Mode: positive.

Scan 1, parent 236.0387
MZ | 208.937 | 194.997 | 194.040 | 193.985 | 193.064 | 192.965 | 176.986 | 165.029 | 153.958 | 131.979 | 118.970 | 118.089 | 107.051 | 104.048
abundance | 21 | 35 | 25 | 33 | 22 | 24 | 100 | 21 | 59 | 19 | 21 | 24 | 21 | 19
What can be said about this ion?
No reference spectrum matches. Candidate ion formulas, none certain: C11H10NO3S+, score 0.14. It comes off at 10.6 min.
